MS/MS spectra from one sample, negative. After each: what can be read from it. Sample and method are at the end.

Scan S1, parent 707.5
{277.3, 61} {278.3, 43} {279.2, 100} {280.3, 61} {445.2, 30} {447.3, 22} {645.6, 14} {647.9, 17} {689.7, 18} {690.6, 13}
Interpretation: Ion formula probably C38H69NaO8P-. This ion alone may not settle the call. Retention time: 88.5 min. Energy setting: 35.

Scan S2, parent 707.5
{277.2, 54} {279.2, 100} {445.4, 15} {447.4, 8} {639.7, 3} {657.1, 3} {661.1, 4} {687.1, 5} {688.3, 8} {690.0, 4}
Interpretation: Ion formula probably C38H69NaO8P-. This ion alone may not settle the call. Retention time: 88.6 min. Energy setting: 35.

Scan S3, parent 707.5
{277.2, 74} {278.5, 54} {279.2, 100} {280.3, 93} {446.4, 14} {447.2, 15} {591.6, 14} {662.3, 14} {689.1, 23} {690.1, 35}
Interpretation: Ion formula probably C38H69NaO8P-. This ion alone may not settle the call. Retention time: 88.6 min. Energy setting: 35.

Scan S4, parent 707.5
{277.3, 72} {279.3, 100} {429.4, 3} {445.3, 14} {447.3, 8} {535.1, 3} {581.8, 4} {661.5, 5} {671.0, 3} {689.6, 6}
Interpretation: Ion formula probably C38H69NaO8P-. This ion alone may not settle the call. Retention time: 88.6 min. Energy setting: 35.

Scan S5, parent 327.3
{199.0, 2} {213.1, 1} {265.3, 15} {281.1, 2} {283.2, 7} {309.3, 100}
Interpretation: Ion formula probably C19H35O4-. This spectrum alone may not be enough to confirm it. Retention time: 88.7 min. Energy setting: 35.

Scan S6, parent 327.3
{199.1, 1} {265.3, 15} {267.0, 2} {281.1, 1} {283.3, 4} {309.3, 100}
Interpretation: Ion formula probably C19H35O4-. This spectrum alone may not be enough to confirm it. Retention time: 88.7 min. Energy setting: 35.

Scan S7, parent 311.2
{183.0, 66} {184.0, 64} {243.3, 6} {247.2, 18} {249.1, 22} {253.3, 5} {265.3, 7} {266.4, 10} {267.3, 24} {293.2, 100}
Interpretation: Ion formula probably C17H27O3S-. This scan alone may not settle the call. Retention time: 88.7 min. Energy setting: 35.

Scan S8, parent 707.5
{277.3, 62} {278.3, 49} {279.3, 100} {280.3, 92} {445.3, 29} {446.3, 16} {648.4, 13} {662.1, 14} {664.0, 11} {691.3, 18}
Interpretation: Ion formula probably C40H68O8P-. This spectrum alone may not be enough to confirm it. Retention time: 89.0 min. Energy setting: 35.

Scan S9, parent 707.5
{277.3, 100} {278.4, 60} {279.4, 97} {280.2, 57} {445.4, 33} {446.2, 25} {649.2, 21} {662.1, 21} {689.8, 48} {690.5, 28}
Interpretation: Ion formula probably C40H68O8P-. This spectrum alone may not be enough to confirm it. Retention time: 89.0 min. Energy setting: 35.

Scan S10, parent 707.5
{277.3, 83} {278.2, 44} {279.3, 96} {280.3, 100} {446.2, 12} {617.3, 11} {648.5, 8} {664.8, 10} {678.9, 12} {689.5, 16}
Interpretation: Ion formula probably C40H68O8P-. This spectrum alone may not be enough to confirm it. Retention time: 89.1 min. Energy setting: 35.

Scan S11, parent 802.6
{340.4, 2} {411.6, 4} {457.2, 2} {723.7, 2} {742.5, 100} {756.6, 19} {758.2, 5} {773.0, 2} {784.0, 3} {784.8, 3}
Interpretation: Ion formula C43H81NO10P-; adduct and structure open. This scan alone may not settle the call. Confidence 0.90. Retention time: 89.1 min. Energy setting: 35.

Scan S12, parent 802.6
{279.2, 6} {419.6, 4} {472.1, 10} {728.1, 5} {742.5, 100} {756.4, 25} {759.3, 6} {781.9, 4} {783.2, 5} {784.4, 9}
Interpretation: Ion formula C43H81NO10P-; adduct and structure open. This scan alone may not settle the call. Retention time: 89.2 min. Energy setting: 35.

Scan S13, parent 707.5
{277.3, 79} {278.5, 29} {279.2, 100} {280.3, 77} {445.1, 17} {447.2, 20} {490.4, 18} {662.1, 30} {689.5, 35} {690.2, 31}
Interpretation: Ion formula probably C40H68O8P-. This spectrum alone may not be enough to confirm it. Retention time: 89.4 min. Energy setting: 35.

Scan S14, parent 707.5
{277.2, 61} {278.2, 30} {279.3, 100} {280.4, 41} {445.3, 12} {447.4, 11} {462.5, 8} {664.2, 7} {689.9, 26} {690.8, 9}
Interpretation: Ion formula probably C40H68O8P-. This spectrum alone may not be enough to confirm it. Retention time: 89.5 min. Energy setting: 35.

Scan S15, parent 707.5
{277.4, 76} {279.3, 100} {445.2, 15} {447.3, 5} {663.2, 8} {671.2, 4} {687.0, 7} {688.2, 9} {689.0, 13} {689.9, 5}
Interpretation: Ion formula probably C40H68O8P-. This spectrum alone may not be enough to confirm it. Retention time: 89.6 min. Energy setting: 35.

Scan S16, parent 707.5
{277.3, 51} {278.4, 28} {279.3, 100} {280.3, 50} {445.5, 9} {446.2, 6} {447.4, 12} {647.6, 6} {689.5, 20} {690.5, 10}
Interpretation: Ion formula probably C40H68O8P-. This spectrum alone may not be enough to confirm it. Retention time: 89.6 min. Energy setting: 35.

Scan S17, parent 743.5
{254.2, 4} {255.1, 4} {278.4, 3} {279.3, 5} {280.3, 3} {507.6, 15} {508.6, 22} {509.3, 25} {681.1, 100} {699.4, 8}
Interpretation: Ion formula probably C40H72O10P-. This ion alone may not settle the call. Retention time: 89.8 min. Energy setting: 35.

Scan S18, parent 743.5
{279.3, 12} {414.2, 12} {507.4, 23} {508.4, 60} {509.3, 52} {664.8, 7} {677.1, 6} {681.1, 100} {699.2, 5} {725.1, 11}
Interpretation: Ion formula probably C40H72O10P-. This spectrum alone may not be enough to confirm it. Retention time: 89.8 min. Energy setting: 35.

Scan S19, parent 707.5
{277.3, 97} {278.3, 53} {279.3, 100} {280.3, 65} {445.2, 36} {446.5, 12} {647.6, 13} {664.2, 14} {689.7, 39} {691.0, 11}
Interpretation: Ion formula C38H69NaO8P-; adduct and structure open. This ion alone may not settle the call. Retention time: 90.0 min. Energy setting: 35.

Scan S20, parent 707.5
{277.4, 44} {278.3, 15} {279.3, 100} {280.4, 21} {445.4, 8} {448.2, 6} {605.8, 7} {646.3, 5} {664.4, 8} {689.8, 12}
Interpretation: Ion formula C38H69NaO8P-; adduct and structure open. This ion alone may not settle the call. Retention time: 90.0 min. Energy setting: 35.

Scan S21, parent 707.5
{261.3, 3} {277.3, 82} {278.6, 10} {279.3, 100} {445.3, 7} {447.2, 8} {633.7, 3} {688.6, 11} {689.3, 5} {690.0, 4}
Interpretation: Ion formula C38H69NaO8P-; adduct and structure open. This ion alone may not settle the call. Retention time: 90.0 min. Energy setting: 35.

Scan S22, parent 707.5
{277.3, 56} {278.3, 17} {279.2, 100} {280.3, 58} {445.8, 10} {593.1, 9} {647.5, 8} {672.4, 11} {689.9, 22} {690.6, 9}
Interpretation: Ion formula C38H69NaO8P-; adduct and structure open. This ion alone may not settle the call. Retention time: 90.1 min. Energy setting: 35.

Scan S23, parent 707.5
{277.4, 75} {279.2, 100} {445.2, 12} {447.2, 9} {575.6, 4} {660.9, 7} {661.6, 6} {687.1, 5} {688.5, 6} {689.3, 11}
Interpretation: Probably PA 35:2, C38H71O8P, as [M+Na-2H]-. This ion alone may not settle the call. Confidence 0.81. Retention time: 90.1 min. Energy setting: 35.

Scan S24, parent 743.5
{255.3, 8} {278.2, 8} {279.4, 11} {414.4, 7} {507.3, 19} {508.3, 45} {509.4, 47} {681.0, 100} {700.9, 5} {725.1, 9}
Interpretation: Ion formula probably C40H72O10P-. This spectrum alone may not be enough to confirm it. Retention time: 90.3 min. Energy setting: 35.

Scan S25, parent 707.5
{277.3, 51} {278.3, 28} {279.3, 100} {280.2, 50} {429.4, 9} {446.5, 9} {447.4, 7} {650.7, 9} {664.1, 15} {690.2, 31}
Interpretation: Ion formula probably C40H68O8P-. This scan alone may not settle the call. Retention time: 90.4 min. Energy setting: 35.

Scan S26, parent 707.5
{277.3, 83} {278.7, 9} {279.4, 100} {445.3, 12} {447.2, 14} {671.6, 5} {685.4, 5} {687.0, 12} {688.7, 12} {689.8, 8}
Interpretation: Ion formula probably C40H68O8P-. This scan alone may not settle the call. Retention time: 90.4 min. Energy setting: 35.

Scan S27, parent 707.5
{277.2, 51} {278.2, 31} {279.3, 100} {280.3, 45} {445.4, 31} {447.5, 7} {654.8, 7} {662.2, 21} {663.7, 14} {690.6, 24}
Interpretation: Ion formula probably C40H68O8P-. This scan alone may not settle the call. Retention time: 90.5 min. Energy setting: 35.

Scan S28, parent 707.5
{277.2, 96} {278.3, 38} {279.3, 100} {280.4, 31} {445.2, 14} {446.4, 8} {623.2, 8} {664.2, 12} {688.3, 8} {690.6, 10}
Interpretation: Ion formula probably C40H68O8P-. This scan alone may not settle the call. Retention time: 90.5 min. Energy setting: 35.

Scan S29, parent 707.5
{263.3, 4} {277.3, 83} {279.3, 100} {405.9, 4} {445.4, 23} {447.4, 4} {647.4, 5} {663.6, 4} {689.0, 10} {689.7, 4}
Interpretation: Ion formula probably C40H68O8P-. This scan alone may not settle the call. Retention time: 90.6 min. Energy setting: 35.

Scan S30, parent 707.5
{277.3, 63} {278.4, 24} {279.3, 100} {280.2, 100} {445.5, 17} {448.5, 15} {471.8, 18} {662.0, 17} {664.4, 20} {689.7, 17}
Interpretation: Ion formula probably C38H69NaO8P-. This ion alone may not settle the call. Retention time: 90.9 min. Energy setting: 35.

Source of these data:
Mass spectrometer: LTQ-FT (Thermo Fisher Scientific)
This injection: blank injection
Project: LC-MS analysis of parsley
